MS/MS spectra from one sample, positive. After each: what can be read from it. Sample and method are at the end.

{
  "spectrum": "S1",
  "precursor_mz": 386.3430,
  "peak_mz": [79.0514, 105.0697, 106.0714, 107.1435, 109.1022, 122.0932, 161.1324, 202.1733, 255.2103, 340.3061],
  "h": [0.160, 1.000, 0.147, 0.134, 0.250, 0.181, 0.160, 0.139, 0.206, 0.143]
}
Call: Composition C26H44NO+; not identified further. Retention time: 9.5 min.

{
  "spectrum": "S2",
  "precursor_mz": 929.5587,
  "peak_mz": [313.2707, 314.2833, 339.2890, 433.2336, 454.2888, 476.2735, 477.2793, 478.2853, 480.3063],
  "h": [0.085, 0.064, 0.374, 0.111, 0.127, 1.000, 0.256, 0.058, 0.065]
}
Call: Tentative composition C42H88N2NaO14P2+. This ion alone may not settle the call. Retention time: 6.7 min.

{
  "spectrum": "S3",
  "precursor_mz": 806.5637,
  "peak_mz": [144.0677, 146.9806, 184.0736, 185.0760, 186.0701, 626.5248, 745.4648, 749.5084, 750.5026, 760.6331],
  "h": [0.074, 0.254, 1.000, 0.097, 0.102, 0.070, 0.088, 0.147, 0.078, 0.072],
  "annotation": ["", "", "", "", "", "", "", "C43H74O8P+", "C42H73NO8P+", ""]
}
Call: Probably PC 38:6, C46H80NO8P, as [M+H]+. Retention time: 8.1 min.

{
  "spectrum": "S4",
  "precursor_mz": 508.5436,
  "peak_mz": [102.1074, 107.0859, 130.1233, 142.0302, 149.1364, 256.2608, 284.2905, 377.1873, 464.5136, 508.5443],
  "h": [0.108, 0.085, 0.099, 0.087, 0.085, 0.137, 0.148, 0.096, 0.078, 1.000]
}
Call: Tentative composition C34H70NO+. A better scan would help confirm this. Retention time: 9.2 min.

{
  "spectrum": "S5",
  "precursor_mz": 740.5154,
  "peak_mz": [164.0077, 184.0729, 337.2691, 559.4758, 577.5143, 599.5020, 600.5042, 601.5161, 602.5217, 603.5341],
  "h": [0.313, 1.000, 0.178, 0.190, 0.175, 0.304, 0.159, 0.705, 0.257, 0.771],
  "annotation": ["", "", "", "", "C37H69O4+", "C39H67O4+", "C35H71NO4P+", "C39H69O4+", "", "C39H71O4+"]
}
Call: Tentative composition C41H75NO8P+. A better scan would help confirm this. Retention time: 8.9 min.

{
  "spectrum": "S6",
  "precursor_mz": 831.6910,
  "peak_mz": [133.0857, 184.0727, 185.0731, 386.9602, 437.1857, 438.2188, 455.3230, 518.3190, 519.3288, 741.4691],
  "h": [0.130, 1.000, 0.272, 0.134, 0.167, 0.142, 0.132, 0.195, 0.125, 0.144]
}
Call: Tentative composition C47H96N2O7P+. A better scan would help confirm this. Retention time: 6.6 min.

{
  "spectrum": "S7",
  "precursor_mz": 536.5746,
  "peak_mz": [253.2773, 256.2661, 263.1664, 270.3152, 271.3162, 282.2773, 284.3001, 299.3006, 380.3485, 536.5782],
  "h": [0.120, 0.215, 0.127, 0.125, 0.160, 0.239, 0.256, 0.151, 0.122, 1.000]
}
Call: Tentative composition C36H74NO+. A better scan would help confirm this. Retention time: 9.3 min.

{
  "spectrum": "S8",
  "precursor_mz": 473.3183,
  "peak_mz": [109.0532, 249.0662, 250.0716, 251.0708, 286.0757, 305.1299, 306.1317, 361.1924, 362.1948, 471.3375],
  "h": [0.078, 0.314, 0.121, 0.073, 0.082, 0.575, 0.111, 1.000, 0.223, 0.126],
  "annotation": ["", "C13H14O3P+", "", "", "", "C17H22O3P+", "", "C21H30O3P+", "", ""]
}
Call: C29H46O3P+; most likely C29H45O3P as [M+H]+. No structure assigned. A better scan would help confirm this. Retention time: 9.8 min.
Structure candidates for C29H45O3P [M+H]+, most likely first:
- CC(C)(C)c1ccc(OP(C)(=O)Oc2ccc(C(C)(C)C)cc2C(C)(C)C)c(C(C)(C)C)c1 (22%)
- bis(2,4-ditert-butylphenyl) methyl phosphite, COP(Oc1ccc(C(C)(C)C)cc1C(C)(C)C)Oc1ccc(C(C)(C)C)cc1C(C)(C)C (12%)
- Cc1cc(C(C)(C)C)c(OP(O)Oc2ccc(C(C)(C)C)cc2C(C)(C)C)c(C(C)(C)C)c1 (10%)
- none of these (56%)

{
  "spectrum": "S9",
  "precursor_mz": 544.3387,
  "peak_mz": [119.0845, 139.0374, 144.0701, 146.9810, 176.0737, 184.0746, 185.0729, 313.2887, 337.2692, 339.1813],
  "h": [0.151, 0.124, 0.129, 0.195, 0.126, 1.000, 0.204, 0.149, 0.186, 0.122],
  "annotation": ["C9H11+", "C7H7O3+", "", "", "", "", "", "C23H37+", "", ""]
}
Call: Tentative composition C28H51NO7P+. Retention time: 6.5 min.

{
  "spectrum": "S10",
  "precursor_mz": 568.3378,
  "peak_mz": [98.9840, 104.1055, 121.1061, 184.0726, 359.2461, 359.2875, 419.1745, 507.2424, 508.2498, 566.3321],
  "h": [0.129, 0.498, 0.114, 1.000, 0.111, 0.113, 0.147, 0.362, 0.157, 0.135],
  "annotation": ["H4O4P+", "C5H14NO+", "", "", "", "", "", "", "", ""]
}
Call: Probably LPC 22:6, C30H50NO7P, as [M+H]+. Retention time: 6.5 min.

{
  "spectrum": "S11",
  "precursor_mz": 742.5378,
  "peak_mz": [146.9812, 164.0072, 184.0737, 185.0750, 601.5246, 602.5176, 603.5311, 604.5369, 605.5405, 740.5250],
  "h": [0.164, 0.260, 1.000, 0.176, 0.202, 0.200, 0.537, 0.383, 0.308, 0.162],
  "annotation": ["", "", "", "", "", "", "C39H71O4+", "", "", ""]
}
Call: Tentative composition C41H77NO8P+. Retention time: 7.9 min.

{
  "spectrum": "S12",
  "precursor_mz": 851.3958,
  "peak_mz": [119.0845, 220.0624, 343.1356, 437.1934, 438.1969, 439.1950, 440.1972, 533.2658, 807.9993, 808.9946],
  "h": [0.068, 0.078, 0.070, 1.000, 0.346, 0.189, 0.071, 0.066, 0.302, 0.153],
  "annotation": ["C9H11+", "", "", "", "", "", "", "", "", ""]
}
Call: Tentative composition C48H60NaO12+. A better scan would help confirm this. Retention time: 6.0 min.

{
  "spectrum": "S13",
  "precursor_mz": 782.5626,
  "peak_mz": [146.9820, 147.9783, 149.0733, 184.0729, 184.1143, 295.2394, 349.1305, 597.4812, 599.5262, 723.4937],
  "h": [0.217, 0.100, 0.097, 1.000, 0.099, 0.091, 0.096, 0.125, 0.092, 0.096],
  "annotation": ["", "C3H3NO4P+", "", "", "", "", "", "", "", "C41H72O8P+"]
}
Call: C44H81NO8P+; most likely C44H80NO8P as [M+H]+. No structure assigned. A better scan would help confirm this. Retention time: 7.3 min.

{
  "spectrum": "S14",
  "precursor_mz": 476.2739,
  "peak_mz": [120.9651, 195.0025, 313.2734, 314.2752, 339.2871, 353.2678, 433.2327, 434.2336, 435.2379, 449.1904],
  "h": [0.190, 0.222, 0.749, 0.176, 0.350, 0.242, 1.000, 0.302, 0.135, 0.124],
  "annotation": ["", "C3H9NaO6P+", "C19H37O3+", "", "C19H40NaO3+", "", "C19H39NaO7P+", "", "", ""]
}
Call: A weak lead: LPE 16:0, C21H44NO7P, [M+Na]+. Retention time: 6.7 min.

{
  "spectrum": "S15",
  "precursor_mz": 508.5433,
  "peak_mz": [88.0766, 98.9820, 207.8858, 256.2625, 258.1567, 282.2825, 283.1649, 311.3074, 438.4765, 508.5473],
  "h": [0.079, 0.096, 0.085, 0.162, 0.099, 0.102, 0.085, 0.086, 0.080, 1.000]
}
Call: Tentative composition C34H70NO+. A better scan would help confirm this. Retention time: 8.7 min.

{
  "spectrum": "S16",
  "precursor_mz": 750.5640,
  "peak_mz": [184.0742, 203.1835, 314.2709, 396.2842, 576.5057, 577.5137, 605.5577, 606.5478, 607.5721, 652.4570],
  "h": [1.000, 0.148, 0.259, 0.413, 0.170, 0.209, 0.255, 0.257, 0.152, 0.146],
  "annotation": ["", "", "", "C19H43NO5P+", "C33H71NO4P+", "", "C36H78O4P+", "", "", "C33H67NO9P+"]
}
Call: Tentative composition C40H81NO9P+. Retention time: 8.1 min.

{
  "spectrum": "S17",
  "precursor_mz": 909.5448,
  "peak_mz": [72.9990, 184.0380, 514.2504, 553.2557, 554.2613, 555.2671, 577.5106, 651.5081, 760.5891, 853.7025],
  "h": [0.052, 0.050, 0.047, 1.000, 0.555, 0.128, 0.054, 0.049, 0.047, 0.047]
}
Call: A weak lead: PI 38:4, C47H83O13P, [M+Na]+. A better scan would help confirm this. Retention time: 8.6 min.

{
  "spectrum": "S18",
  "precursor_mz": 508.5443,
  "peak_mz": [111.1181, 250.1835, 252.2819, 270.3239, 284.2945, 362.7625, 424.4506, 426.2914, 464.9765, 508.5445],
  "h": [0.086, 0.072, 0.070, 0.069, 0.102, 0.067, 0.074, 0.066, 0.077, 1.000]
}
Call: Tentative composition C34H70NO+. Retention time: 9.8 min.

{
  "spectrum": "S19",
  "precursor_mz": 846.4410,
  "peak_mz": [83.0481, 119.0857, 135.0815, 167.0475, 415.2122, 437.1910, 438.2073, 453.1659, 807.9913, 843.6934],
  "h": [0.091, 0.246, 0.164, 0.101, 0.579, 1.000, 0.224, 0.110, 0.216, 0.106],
  "annotation": ["C5H7O+", "C9H11+", "", "C12H7O+", "C24H31O6+", "", "", "", "", ""]
}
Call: Tentative composition C48H64NO12+. This ion alone may not settle the call. Retention time: 6.1 min.

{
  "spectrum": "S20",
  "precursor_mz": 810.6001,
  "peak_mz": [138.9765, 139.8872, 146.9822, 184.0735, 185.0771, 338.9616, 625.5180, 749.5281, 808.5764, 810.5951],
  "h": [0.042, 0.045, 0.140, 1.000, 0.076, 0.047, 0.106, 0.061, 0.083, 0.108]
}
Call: Probably PC 38:4, C46H84NO8P, as [M+H]+. Retention time: 7.8 min.

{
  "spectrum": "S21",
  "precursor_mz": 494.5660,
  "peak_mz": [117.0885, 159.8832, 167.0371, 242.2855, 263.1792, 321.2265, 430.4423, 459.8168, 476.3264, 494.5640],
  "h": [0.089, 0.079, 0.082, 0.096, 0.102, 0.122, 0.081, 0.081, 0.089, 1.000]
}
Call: Tentative composition C34H72N+. Retention time: 8.8 min.

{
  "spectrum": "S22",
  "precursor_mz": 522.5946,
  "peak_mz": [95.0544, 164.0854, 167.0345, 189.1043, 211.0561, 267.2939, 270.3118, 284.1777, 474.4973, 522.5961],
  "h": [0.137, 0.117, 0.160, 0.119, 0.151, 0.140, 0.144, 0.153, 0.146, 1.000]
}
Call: Tentative composition C36H76N+. A better scan would help confirm this. Some main peaks are unassigned, so the spectrum may be mixed. Retention time: 9.2 min.

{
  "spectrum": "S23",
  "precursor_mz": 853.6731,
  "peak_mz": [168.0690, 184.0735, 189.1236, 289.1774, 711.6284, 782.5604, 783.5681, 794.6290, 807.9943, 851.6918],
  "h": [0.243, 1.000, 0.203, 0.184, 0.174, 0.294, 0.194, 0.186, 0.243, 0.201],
  "annotation": ["", "", "C8H17N2O3+", "C18H25O3+", "", "", "", "", "", ""]
}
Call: Tentative composition C49H94N2O7P+. Retention time: 9.2 min.

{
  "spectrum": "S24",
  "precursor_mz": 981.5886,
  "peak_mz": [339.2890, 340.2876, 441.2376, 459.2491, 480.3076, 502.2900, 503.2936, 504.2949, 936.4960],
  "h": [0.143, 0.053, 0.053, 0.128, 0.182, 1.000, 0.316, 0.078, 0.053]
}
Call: A weak lead: LPE 18:1, C23H46NO7P, [2M+Na]+. This ion alone may not settle the call. Retention time: 6.8 min.

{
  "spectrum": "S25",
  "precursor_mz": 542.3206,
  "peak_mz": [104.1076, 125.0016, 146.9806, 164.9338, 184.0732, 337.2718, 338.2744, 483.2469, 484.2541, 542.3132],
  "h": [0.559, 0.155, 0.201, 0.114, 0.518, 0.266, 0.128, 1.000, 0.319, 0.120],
  "annotation": ["C5H14NO+", "", "", "", "", "C21H37O3+", "", "C25H40O7P+", "", ""]
}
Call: Probably LPC 20:5, C28H48NO7P, as [M+H]+. Retention time: 6.5 min.

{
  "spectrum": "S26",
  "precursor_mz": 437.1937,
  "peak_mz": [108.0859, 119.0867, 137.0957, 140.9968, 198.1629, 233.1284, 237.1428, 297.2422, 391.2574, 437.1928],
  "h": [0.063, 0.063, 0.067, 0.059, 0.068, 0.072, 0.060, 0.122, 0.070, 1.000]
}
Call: Tentative composition C24H30NaO6+. A better scan would help confirm this. Retention time: 6.0 min.

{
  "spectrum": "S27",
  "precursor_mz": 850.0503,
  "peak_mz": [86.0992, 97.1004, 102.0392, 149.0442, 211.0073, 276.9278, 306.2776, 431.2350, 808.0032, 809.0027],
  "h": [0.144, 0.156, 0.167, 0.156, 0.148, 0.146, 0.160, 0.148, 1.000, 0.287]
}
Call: Mass differences fit C3H6 to 808.0032. By mass alone: 97.1004 C7H13+. Retention time: 5.8 min.

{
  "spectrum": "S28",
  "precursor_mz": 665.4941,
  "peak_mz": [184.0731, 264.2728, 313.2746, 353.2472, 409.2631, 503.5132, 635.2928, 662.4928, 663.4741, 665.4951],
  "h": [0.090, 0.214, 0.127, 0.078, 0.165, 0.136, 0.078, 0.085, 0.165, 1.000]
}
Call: Tentative composition C35H71NO8P+. What was isolated is the M+1 isotope of that ion. Retention time: 9.4 min.

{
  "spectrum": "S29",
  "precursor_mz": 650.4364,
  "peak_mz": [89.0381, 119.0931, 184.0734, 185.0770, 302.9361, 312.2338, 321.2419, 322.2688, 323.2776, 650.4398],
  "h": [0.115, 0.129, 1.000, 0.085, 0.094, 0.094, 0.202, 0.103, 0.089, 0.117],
  "annotation": ["C7H5+", "", "", "", "", "C21H30NO+", "C20H33O3+", "", "", "precursor"]
}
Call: A weak lead: PC 25:1;O, C33H64NO9P, [M+H]+. A better scan would help confirm this. Retention time: 7.8 min.

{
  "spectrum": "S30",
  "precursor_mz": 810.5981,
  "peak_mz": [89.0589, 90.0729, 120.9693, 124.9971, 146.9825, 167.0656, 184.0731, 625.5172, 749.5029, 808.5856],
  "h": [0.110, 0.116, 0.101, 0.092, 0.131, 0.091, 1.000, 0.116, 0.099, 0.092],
  "annotation": ["", "", "C2H2O4P+", "", "C4H4O4P+", "", "", "", "", ""]
}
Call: Probably PC 38:4, C46H84NO8P, as [M+H]+. Retention time: 7.2 min.

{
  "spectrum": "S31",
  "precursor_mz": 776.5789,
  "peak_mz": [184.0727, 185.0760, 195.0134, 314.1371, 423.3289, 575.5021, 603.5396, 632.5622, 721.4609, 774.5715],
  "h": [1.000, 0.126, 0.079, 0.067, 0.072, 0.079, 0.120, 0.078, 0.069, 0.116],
  "annotation": ["", "", "", "", "", "C37H67O4+", "", "C40H74NO4+", "", ""]
}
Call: Probably PC O-34:2;O2, C42H82NO9P, as [M+H]+. Retention time: 8.2 min.

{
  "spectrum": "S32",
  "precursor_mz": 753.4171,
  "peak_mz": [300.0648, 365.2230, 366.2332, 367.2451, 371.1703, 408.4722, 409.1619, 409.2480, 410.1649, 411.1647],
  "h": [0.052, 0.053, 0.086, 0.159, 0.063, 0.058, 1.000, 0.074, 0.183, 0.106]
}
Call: No confident match or formula. Retention time: 5.7 min.

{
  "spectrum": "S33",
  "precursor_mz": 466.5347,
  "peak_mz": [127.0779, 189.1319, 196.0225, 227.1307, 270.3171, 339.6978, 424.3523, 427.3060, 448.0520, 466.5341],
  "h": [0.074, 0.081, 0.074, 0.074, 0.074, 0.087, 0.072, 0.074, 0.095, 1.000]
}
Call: Tentative composition C32H68N+. Retention time: 9.8 min.

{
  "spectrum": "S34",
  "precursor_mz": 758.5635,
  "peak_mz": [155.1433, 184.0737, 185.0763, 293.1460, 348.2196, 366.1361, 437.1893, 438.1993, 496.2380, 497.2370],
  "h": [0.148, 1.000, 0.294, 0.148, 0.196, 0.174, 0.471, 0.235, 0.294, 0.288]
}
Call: A weak lead: PC 34:2, C42H80NO8P, [M+H]+. Some main peaks are unassigned, so the spectrum may be mixed. Retention time: 6.4 min.

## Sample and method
Source given for the study: Homo sapiens
Instrument: maXis
Preparation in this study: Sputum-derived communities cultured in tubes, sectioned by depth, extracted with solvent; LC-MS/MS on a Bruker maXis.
Material: sputum culture section
Data set: 3D WinCF Tubes
Repository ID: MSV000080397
